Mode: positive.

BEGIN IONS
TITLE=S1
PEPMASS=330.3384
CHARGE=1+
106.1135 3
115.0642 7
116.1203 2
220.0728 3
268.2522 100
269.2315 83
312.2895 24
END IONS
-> Composition C20H44NO2+; not identified further. A better scan would help confirm this. Some main peaks are unassigned, so the spectrum may be mixed. Retention time: 697 s.

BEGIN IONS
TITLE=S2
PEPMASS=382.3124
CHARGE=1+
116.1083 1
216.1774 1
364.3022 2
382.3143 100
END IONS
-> C26H40NO+; most likely C26H39NO as [M+H]+. No structure assigned. Retention time: 697 s.
Ranked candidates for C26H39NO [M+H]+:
  CCCCCN(CCCCC)CC(O)c1cc2c(c3ccccc13)CCCC2, p=0.37
  CC(C)CCN(CCC(C)C)CC(O)c1cc2c(c3ccccc13)CCCC2, p=0.04
  CCCCCCCc1ccc(Nc2ccc(C(O)CCCCCC)cc2)cc1 (in silico), p=0.03
  CCCCCCCc1ccc(Nc2ccc(CCCCC(O)CC)cc2)cc1 (in silico), p=0.03
  not listed, p=0.53
Peak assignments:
  382.3143 C26H40NO+ (precursor)
  364.3022 C26H38N+ loss of H2O
  116.1083 C6H14NO+

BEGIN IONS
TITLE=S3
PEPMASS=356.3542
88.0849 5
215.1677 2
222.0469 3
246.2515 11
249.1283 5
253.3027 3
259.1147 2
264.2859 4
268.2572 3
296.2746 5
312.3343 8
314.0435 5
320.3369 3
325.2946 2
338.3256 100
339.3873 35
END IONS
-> Composition C22H46NO2+; not identified further. Some main peaks are unassigned, so the spectrum may be mixed. Retention time: 702 s.

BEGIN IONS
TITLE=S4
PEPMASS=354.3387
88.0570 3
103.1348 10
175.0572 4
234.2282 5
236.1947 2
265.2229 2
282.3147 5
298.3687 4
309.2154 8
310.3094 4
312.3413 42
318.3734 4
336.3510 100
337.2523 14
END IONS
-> Tentative composition C22H44NO2+. A better scan would help confirm this. Some main peaks are unassigned, so the spectrum may be mixed. Retention time: 703 s.

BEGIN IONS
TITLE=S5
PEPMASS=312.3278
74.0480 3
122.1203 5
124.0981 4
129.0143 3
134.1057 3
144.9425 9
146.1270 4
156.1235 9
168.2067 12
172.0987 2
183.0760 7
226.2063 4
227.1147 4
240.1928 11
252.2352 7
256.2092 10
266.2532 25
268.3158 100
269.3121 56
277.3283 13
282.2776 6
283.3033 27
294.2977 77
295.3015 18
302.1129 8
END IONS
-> Tentative composition C20H42NO+. Some main peaks are unassigned, so the spectrum may be mixed. Retention time: 698 s.

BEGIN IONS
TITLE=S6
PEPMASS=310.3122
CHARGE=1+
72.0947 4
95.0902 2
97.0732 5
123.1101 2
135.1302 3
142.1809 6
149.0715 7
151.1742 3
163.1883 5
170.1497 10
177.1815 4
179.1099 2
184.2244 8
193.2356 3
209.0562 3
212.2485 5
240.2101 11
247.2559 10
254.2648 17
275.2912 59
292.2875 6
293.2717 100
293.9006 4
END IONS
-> Tentative composition C20H40NO+. Retention time: 703 s.

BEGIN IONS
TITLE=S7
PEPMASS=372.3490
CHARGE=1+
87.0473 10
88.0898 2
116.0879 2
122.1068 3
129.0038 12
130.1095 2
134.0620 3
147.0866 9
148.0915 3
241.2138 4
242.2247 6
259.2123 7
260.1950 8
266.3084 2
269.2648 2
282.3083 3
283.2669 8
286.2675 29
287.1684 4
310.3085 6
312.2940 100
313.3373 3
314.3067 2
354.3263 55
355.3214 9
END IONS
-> Tentative composition C22H46NO3+. Some main peaks are unassigned, so the spectrum may be mixed. Retention time: 702 s.

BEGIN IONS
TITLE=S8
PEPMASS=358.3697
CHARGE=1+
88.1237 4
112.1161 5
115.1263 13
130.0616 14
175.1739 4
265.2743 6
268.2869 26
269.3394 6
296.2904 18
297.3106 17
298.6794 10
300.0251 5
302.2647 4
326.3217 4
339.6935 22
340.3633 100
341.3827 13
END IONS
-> Tentative composition C22H48NO2+. Retention time: 697 s.

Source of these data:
Organism: Homo sapiens
Acquired on: LTQ Orbitrap Velos
Treatment: viral protein NSP4 plasmid
Material: cells
Time: 48 h
Strain: HEK293T
Project: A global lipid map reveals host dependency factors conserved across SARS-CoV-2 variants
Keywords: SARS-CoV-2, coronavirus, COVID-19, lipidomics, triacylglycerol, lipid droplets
